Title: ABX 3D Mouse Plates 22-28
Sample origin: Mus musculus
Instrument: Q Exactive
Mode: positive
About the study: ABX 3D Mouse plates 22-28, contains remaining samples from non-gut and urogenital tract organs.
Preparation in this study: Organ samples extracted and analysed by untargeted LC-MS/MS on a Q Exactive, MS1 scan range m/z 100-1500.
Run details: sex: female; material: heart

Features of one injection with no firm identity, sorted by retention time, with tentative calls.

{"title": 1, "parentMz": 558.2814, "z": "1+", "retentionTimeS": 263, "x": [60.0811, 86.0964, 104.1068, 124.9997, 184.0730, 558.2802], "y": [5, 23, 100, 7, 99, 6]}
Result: Candidate ion formulas, none certain: C27H45NO9P+, score 0.82; C32H41NNaO6+, score 0.11. If right, neutral C27H44NO9P, [M+H]+. Assuming C27H45NO9P+: fragments: 184.0730 C5H15NO4P+, 124.9997 C2H6O4P+, 104.1068 C5H14NO+, 86.0964 C5H12N+, 60.0811 C3H10N+. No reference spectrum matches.

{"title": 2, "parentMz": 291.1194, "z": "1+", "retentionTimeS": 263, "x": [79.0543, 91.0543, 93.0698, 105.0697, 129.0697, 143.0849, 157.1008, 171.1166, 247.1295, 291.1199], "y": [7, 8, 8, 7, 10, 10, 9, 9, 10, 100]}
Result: Ion C14H20NaO5+, likely [M+Na]+ of C14H20O5; structure open.
Annotated peaks: 79.0543: C6H7+ | 91.0543: C7H7+ | 93.0698: C7H9+ | 105.0697: C8H9+ | 129.0697: C10H9+ | 143.0849: C11H11+ | 157.1008: C12H13+ | 171.1166: C13H15+ | 247.1295: C13H20NaO3+ | 291.1199: precursor

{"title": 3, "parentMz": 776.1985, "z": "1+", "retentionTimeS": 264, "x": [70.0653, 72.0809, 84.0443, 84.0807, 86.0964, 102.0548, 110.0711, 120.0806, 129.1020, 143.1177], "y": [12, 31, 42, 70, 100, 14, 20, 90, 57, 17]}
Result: Low-mass fragments fit 143.1177 C7H15N2O+, 129.1020 C6H13N2O+, 120.0806 C8H10N+, 110.0711 C5H8N3+, 102.0548 C4H8NO2+, 86.0964 C5H12N+, 84.0807 C5H10N+, 84.0443 C4H6NO+, 72.0809 C4H10N+, 70.0653 C4H8N+. Commonly read as 120.0806 (phenylalanine immonium), 110.0711 (histidine immonium), 84.0807 (lysine or pipecolate immonium), though other structures fit. No formula scored well. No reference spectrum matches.

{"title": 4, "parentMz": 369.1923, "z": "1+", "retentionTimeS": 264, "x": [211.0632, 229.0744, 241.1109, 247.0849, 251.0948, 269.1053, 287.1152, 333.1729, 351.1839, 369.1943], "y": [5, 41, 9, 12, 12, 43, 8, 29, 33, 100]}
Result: Candidate ion formulas, none certain: C16H33O7S+, score 0.15. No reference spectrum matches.

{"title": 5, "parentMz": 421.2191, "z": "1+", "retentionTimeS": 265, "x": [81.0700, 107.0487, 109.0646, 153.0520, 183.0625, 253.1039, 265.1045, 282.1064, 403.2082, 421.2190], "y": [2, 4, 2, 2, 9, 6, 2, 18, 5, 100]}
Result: Best ion formula, uncertain: C21H34NaO7+.
Annotated peaks: 81.0700: C6H9+ | 107.0487: C7H7O+ | 109.0646: C7H9O+ | 153.0520: C6H10NaO3+ | 183.0625: C7H12NaO4+ | 253.1039: C11H18NaO5+ | 265.1045: C12H18NaO5+ | 403.2082: C21H32NaO6+ | 421.2190: precursor

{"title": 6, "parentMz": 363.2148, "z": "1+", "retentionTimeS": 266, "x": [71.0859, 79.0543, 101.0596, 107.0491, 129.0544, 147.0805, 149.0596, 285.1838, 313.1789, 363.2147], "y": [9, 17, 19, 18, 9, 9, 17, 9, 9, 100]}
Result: Best ion formula, uncertain: C21H31O5+. This scan alone may not settle the call.
Annotated peaks: 71.0859: C5H11+ | 79.0543: C6H7+ | 101.0596: C5H9O2+ | 107.0491: C7H7O+ | 129.0544: C6H9O3+ | 147.0805: C10H11O+ | 149.0596: C9H9O2+ | 285.1838: C19H25O2+ | 313.1789: C20H25O3+ | 363.2147: precursor

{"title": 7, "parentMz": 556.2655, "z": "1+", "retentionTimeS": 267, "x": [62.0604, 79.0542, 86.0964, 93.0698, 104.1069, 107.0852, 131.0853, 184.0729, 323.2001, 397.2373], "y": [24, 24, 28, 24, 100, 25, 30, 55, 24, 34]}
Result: Low-mass fragments fit 131.0853 C10H11+, 107.0852 C8H11+, 104.1069 C5H14NO+, 93.0698 C7H9+, 86.0964 C5H12N+, 79.0542 C6H7+, 62.0604 C2H8NO+. Commonly read as 104.1069 (choline), though other structures fit. Candidate ion formulas, none certain: C27H43NO9P+, score 0.32. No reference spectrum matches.

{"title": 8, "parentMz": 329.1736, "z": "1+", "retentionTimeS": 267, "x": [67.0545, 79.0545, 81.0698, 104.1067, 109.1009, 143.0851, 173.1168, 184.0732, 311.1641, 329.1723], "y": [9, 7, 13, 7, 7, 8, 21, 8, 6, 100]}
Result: Precursor loses H2O to 311.1641. Low-mass fragments fit 173.1168 C9H17O3+, 143.0851 C11H11+, 109.1009 C8H13+, 104.1067 C5H14NO+, 81.0698 C6H9+, 79.0545 C6H7+, 67.0545 C5H7+. Commonly read as 104.1067 (choline), though other structures fit. No formula scored well. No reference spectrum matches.

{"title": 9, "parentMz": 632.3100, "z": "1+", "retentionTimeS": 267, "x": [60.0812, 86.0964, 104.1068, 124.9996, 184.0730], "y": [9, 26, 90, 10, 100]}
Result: Tentatively the lipid LPC 24:7 (C32H52NO7P, [M+K]+).
Annotated peaks: 60.0812: C3H10N+ | 86.0964: C5H12N+ | 104.1068: C5H14NO+

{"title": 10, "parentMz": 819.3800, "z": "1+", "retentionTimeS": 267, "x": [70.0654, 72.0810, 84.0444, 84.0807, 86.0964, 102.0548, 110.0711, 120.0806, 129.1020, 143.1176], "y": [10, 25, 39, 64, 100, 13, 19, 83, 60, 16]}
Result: Low-mass fragments fit 143.1176 C7H15N2O+, 129.1020 C6H13N2O+, 120.0806 C8H10N+, 110.0711 C5H8N3+, 102.0548 C4H8NO2+, 86.0964 C5H12N+, 84.0807 C5H10N+, 84.0444 C4H6NO+, 72.0810 C4H10N+, 70.0654 C4H8N+. Commonly read as 120.0806 (phenylalanine immonium), 110.0711 (histidine immonium), 84.0807 (lysine or pipecolate immonium), though other structures fit. No formula scored well. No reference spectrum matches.

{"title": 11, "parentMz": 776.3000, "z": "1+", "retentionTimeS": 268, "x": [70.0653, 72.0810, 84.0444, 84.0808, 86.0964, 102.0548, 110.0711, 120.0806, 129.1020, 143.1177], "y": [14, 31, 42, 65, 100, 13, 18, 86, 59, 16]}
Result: Low-mass fragments fit 143.1177 C7H15N2O+, 129.1020 C6H13N2O+, 120.0806 C8H10N+, 110.0711 C5H8N3+, 102.0548 C4H8NO2+, 86.0964 C5H12N+, 84.0808 C5H10N+, 84.0444 C4H6NO+, 72.0810 C4H10N+, 70.0653 C4H8N+. Commonly read as 120.0806 (phenylalanine immonium), 110.0711 (histidine immonium), 84.0808 (lysine or pipecolate immonium), though other structures fit. No formula scored well. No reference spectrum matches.

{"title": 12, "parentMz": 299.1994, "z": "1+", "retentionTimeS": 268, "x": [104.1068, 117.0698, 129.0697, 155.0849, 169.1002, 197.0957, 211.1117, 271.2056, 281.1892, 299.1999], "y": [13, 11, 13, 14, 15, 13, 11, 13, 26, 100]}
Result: Precursor loses H2O to 281.1892, CO to 271.2056. Low-mass fragments fit 155.0849 C12H11+, 129.0697 C10H9+, 117.0698 C9H9+, 104.1068 C5H14NO+. Commonly read as 104.1068 (choline), though other structures fit. No formula scored well. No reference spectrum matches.

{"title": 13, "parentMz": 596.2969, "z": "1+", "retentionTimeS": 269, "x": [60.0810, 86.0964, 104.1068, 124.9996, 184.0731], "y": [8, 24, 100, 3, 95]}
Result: Best ion formula, uncertain: C30H47NO9P+. This ion alone may not settle the call.
Annotated peaks: 60.0810: C3H10N+ | 86.0964: C5H12N+ | 104.1068: C5H14NO+ | 184.0731: C5H15NO4P+

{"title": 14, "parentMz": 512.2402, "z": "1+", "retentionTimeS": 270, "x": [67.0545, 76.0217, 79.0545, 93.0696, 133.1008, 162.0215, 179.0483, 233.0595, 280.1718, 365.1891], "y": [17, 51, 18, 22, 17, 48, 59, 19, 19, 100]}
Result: Low-mass fragments fit 133.1008 C10H13+, 93.0696 C7H9+, 79.0545 C6H7+, 67.0545 C5H7+. No formula scored well. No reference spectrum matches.

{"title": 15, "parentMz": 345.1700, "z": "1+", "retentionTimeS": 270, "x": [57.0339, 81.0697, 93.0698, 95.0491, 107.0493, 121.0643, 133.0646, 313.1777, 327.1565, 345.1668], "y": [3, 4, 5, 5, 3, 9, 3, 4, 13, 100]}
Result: Low-mass fragments fit 121.0643 C8H9O+, 107.0493 C7H7O+, 95.0491 C6H7O+, 93.0698 C7H9+, 81.0697 C6H9+, 57.0339 C3H5O+. No formula scored well. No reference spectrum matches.
